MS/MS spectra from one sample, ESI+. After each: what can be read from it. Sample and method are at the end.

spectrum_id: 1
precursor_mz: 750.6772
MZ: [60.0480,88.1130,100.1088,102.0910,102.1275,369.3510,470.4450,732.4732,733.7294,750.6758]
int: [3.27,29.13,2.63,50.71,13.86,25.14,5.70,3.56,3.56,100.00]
Small ions: 102.1275 C6H16N+, 88.1130 C5H14N+. Ranked ion formulas (unconfirmed): C50H88NO3+ (73% of fragment height). tR 10.8 min.

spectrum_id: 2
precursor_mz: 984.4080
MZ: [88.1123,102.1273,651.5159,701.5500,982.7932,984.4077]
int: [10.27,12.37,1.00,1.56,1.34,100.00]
Small ions: 102.1273 C6H16N+, 88.1123 C5H14N+. tR 10.6 min.

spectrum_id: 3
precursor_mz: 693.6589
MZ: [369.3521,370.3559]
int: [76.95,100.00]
label: ["C27H45+",null]
A weak lead: CE 21:1, C48H84O2, [M+H]+. (p = 0.62). tR 10.8 min.

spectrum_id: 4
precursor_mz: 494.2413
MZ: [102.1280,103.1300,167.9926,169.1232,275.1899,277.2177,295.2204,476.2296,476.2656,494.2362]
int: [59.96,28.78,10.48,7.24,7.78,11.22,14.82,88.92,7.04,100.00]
label: ["C6H16N+",null,"C7H6NS2+","C10H17O2+",null,null,null,"C26H38NO3S2+ (loss of H2O)",null,"C26H40NO4S2+ precursor"]
Ion formula probably C26H40NO4S2+. (p = 0.66). tR 11.0 min.

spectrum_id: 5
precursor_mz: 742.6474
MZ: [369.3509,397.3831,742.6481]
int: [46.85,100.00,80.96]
label: ["C27H45+","C29H49+","C51H84NO2+ precursor"]
Likely SE 29:1/22:6, CCC=CCC=CCC=CCC=CCC=CCC=CCCC(=O)OC1CCC2(C)C(=CCC3C2CCC2(C)C(C(C)CCC(CC)C(C)C)CCC32)C1 or a close isomer (C51H80O2, [M+NH4]+). Likely class: Steroids and steroid derivatives. (p = 0.71). tR 10.7 min.
Ranked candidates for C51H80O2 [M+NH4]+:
- SE 29:1/22:6, CCC=CCC=CCC=CCC=CCC=CCC=CCCC(=O)OC1CCC2(C)C(=CCC3C2CCC2(C)C(C(C)CCC(CC)C(C)C)CCC32)C1 (71%)
- none of these (29%)

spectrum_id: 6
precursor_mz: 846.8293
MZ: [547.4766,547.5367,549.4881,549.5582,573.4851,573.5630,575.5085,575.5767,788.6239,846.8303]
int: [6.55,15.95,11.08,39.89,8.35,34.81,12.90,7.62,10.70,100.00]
label: [null,null,"C35H65O4+","C37H73O2+",null,"C39H73O2+",null,"C39H75O2+",null,"C55H108NO4+ precursor"]
Ion formula probably C55H108NO4+. This ion alone may not settle the call. (p = 0.79). tR 11.3 min.

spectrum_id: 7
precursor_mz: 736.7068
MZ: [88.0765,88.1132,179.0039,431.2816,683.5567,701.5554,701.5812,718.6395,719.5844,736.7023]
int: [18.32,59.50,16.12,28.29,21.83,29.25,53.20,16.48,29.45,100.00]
Small ions: 88.1132 C5H14N+, 88.0765 C4H10NO+. tR 10.8 min.

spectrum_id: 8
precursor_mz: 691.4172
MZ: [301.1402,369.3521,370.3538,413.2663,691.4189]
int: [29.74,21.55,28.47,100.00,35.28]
label: [null,"C27H45+",null,null,"C40H60NaO8+ precursor"]
Ion formula probably C40H60NaO8+. (p = 0.68). tR 11.3 min.

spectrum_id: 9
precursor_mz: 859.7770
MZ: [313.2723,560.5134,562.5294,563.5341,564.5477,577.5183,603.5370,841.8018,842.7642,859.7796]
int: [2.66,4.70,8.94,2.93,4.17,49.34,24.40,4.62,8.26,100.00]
label: ["C19H37O3+",null,null,null,null,"C37H69O4+","C39H71O4+",null,null,"C55H103O6+ precursor"]
Likely formula C55H102O6 ([M+H]+, ion C55H103O6+). Likely class: Glycerolipids. A better scan would help confirm this. (p = 0.90). tR 10.7 min.

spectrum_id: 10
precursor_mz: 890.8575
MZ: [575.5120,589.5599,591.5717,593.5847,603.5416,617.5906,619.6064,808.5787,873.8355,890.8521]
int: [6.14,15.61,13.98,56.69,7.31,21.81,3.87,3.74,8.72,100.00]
label: [null,null,"C39H75O3+","C39H77O3+",null,null,null,null,null,"C57H112NO5+ precursor"]
Ion formula probably C57H112NO5+. tR 11.3 min.

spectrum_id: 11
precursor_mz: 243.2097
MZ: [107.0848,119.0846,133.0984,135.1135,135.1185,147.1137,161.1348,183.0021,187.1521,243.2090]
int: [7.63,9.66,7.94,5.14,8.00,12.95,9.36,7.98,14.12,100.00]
Ion formula probably C18H27+. A better scan would help confirm this. tR 10.8 min.

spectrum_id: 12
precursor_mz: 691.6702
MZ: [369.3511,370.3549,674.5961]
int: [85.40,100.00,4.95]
Ranked ion formulas (unconfirmed): C44H87N2O3+ (95% of fragment height). tR 10.7 min.

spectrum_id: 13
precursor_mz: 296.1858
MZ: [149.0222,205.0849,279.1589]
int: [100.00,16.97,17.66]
label: ["C8H5O3+",null,"C16H23O4+ (loss of NH3)"]
Likely Dibutyl phthalate, CCCCOC(=O)c1ccccc1C(=O)OCCCC or a close isomer (C16H22O4, [M+NH4]+). Likely class: Benzene and substituted derivatives. (p = 0.90). tR 11.3 min.
Ranked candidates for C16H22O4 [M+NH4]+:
- Dibutyl phthalate, CCCCOC(=O)c1ccccc1C(=O)OCCCC (45%)
- Diisobutyl phthalate, CC(C)COC(=O)c1ccccc1C(=O)OCC(C)C (3%)
- none of these (52%)

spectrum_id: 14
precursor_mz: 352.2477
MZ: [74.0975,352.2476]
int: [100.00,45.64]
label: ["C4H12N+","C20H34NO4+ precursor"]
The ion is C20H34NO4+. A better scan would help confirm this. (p = 0.93). tR 10.9 min.

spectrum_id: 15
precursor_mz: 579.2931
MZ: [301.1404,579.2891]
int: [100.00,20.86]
The ion is C32H44NaO8+. A better scan would help confirm this. (p = 0.97). tR 11.2 min.

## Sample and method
Source: Mus musculus
Study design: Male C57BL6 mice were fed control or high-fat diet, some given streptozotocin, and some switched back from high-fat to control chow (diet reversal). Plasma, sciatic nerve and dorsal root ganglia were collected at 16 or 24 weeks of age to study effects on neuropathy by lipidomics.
This injection: treatment: high-fat diet plus streptozotocin, diet reversed to control; time: 24 weeks of age; strain: C57BL/6; material: plasma
Title: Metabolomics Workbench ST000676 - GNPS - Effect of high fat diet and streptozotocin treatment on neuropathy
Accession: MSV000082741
